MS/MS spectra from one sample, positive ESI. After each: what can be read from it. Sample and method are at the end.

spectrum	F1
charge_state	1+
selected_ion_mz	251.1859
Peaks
picco 233.190 int. 11
picco 233.036 int. 16
picco 175.016 int. 5
picco 159.042 int. 30
picco 153.070 int. 31
picco 149.118 int. 10 "C7H17O3+"
picco 145.123 int. 7 "C8H17O2+"
picco 137.097 int. 7 "C9H13O+"
picco 135.117 int. 5
picco 133.086 int. 13 "C6H13O3+"
picco 121.102 int. 8
picco 117.092 int. 18 "C6H13O2+"
picco 109.102 int. 8 "C8H13+"
picco 107.086 int. 6 "C8H11+"
picco 101.097 int. 42 "C6H13O+"
picco 98.985 int. 100
picco 95.086 int. 11 "C7H11+"
picco 95.050 int. 15 "C6H7O+"
picco 93.071 int. 5 "C7H9+"
picco 89.060 int. 48 "C4H9O2+"
picco 83.086 int. 10 "C6H11+"
picco 81.071 int. 8 "C6H9+"
picco 80.949 int. 6
picco 69.071 int. 6 "C5H9+"
picco 59.050 int. 92 "C3H7O+"
picco 57.071 int. 12 "C4H9+"
picco 57.034 int. 8 "C3H5O+"
picco 53.040 int. 5 "C4H5+"
END
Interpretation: Ion C12H27O5+, likely [M+H]+ of C12H26O5; structure open. (p = 0.96) The spectrum may be mixed. Retention time: 825 s. CE 27.5.

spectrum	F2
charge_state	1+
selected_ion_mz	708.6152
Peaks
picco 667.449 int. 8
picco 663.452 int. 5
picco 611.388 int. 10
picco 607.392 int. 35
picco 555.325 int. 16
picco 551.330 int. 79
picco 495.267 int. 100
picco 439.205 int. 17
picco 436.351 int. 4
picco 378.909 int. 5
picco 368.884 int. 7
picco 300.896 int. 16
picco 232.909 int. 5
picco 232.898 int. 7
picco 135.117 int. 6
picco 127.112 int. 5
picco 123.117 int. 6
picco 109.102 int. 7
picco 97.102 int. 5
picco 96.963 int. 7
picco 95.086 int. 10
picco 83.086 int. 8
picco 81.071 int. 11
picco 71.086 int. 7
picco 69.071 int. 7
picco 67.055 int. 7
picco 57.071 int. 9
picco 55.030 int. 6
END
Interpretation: Best ion formula, uncertain: C43H82NO6+. Much of the strong signal is not assigned to this ion. Retention time: 825 s. CE 27.5.

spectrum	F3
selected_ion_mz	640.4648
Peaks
picco 605.546 int. 17
picco 343.312 int. 9
picco 342.309 int. 14
picco 341.308 int. 12 "C21H41O3+"
picco 340.293 int. 10
picco 338.278 int. 10
picco 300.896 int. 9
picco 239.149 int. 9
picco 195.123 int. 9 "C8H19O5+"
picco 191.180 int. 19 "C14H23+"
picco 177.113 int. 13 "C8H17O4+"
picco 149.133 int. 13 "C11H17+"
picco 149.117 int. 9 "C7H17O3+"
picco 135.117 int. 100
picco 133.086 int. 58 "C6H13O3+"
picco 121.102 int. 27
picco 109.102 int. 17 "C8H13+"
picco 107.086 int. 18 "C8H11+"
picco 97.102 int. 10 "C7H13+"
picco 95.086 int. 28 "C7H11+"
picco 93.071 int. 11 "C7H9+"
picco 89.060 int. 57 "C4H9O2+"
picco 83.086 int. 24 "C6H11+"
picco 81.071 int. 15 "C6H9+"
picco 71.086 int. 12 "C5H11+"
picco 69.071 int. 11 "C5H9+"
picco 66.062 int. 13
picco 57.071 int. 16 "C4H9+"
END
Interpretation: Best ion formula, uncertain: C32H66NO11+. This spectrum alone may not be enough to confirm it. (p = 0.79). Retention time: 825 s. CE 27.5.

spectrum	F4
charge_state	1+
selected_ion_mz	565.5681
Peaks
picco 327.338 int. 21 "C20H43N2O+"
picco 310.311 int. 98 "C20H40NO+"
picco 309.327 int. 24 "C20H41N2+"
picco 299.306 int. 24 "C18H39N2O+"
picco 282.280 int. 100 "C18H36NO+"
picco 281.296 int. 24 "C18H37N2+"
END
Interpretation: Likely N-[2-(hexadecanoylamino)ethyl]octadecanamide, CCCCCCCCCCCCCCCCCC(=O)NCCNC(=O)CCCCCCCCCCCCCCC or a close isomer (C36H72N2O2, [M+H]+). Likely class: Fatty Acyls. (p = 0.73). Retention time: 827 s. CE 27.5.
Chance of each structure for C36H72N2O2 [M+H]+: N-[2-(hexadecanoylamino)ethyl]octadecanamide, CCCCCCCCCCCCCCCCCC(=O)NCCNC(=O)CCCCCCCCCCCCCCC (0.73); other (0.27)

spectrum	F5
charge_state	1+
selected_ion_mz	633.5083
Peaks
picco 633.508 int. 100 "C37H70NaO6+ (precursor)"
picco 523.473 int. 5
picco 517.424 int. 10 "C31H58NaO4+"
picco 495.442 int. 25
picco 489.393 int. 5 "C29H54NaO4+"
picco 467.411 int. 5
picco 461.362 int. 5 "C27H50NaO4+"
picco 439.380 int. 7 "C27H51O4+"
picco 411.348 int. 5 "C25H47O4+"
picco 405.299 int. 18 "C23H42NaO4+"
picco 383.316 int. 25
picco 377.268 int. 6 "C21H38NaO4+"
picco 371.164 int. 6
picco 355.285 int. 17
picco 216.924 int. 4
picco 211.206 int. 4 "C14H27O+"
picco 123.117 int. 4
picco 109.102 int. 7 "C8H13+"
picco 99.081 int. 11 "C6H11O+"
picco 97.102 int. 4 "C7H13+"
picco 96.963 int. 10
picco 95.086 int. 10 "C7H11+"
picco 85.102 int. 9 "C6H13+"
picco 83.086 int. 5 "C6H11+"
picco 81.071 int. 7 "C6H9+"
picco 71.086 int. 17 "C5H11+"
picco 69.071 int. 3 "C5H9+"
picco 57.071 int. 10 "C4H9+"
END
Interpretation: Best ion formula, uncertain: C37H70NaO6+. Retention time: 827 s. CE 27.5.

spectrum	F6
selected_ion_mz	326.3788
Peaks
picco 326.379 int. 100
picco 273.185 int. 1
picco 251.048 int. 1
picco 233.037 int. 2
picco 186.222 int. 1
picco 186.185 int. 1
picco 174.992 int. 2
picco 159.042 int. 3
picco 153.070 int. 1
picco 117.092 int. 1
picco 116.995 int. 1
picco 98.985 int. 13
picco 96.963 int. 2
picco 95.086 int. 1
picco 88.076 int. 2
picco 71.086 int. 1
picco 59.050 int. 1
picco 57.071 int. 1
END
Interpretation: Best ion formula, uncertain: C22H48N+. Retention time: 828 s. CE 27.5.

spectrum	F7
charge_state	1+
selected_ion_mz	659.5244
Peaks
picco 659.523 int. 100 "C39H72NaO6+ (precursor)"
picco 543.439 int. 10 "C33H60NaO4+"
picco 521.458 int. 12
picco 489.392 int. 5
picco 467.410 int. 6
picco 459.345 int. 7 "C27H48NaO4+"
picco 437.363 int. 8 "C25H50NaO4+"
picco 433.329 int. 4
picco 431.314 int. 6 "C25H44NaO4+"
picco 411.348 int. 3
picco 409.332 int. 11
picco 403.283 int. 7 "C23H40NaO4+"
picco 381.300 int. 9
picco 355.285 int. 4
picco 135.117 int. 8
picco 133.086 int. 7
picco 109.102 int. 7 "C8H13+"
picco 99.081 int. 6 "C6H11O+"
picco 97.102 int. 5 "C7H13+"
picco 95.086 int. 9 "C7H11+"
picco 89.060 int. 9
picco 85.102 int. 5 "C6H13+"
picco 83.086 int. 5 "C6H11+"
picco 81.071 int. 6 "C6H9+"
picco 71.086 int. 12 "C5H11+"
picco 69.071 int. 5 "C5H9+"
picco 67.055 int. 5 "C5H7+"
picco 57.071 int. 7 "C4H9+"
END
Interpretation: Best ion formula, uncertain: C39H72NaO6+. Retention time: 829 s. CE 27.5.

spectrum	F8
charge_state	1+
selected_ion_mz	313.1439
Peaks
picco 209.081 int. 7 "C11H13O4+"
picco 191.071 int. 4 "C11H11O3+"
picco 149.024 int. 26 "C8H5O3+"
picco 109.102 int. 5 "C8H13+"
picco 95.086 int. 8 "C7H11+"
picco 91.055 int. 100 "C7H7+"
picco 85.102 int. 6 "C6H13+"
picco 83.086 int. 5 "C6H11+"
picco 81.071 int. 5 "C6H9+"
picco 71.086 int. 9 "C5H11+"
picco 59.050 int. 4 "C3H7O+"
picco 57.071 int. 12 "C4H9+"
END
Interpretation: Likely Benzyl butyl phthalate, CCCCOC(=O)c1ccccc1C(=O)OCc1ccccc1 or a close isomer (C19H20O4, [M+H]+). (p = 0.89) The spectrum may be mixed. Retention time: 829 s. CE 27.5.
Chance of each structure for C19H20O4 [M+H]+: Benzyl butyl phthalate, CCCCOC(=O)c1ccccc1C(=O)OCc1ccccc1 (0.89); other (0.11)

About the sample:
Organism: Homo sapiens
Instrument: Thermo Q Exactive Orbitrap
Study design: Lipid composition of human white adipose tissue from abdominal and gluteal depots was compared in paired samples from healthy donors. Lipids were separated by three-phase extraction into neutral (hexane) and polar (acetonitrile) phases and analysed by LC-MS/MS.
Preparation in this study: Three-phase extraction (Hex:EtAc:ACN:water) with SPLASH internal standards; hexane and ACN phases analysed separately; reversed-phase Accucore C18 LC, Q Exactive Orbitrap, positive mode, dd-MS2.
Clinical group: healthy
Material: adipose tissue
Extract: hexane phase (neutral lipids)
Sample: sample source: Abdominal WAT
Study: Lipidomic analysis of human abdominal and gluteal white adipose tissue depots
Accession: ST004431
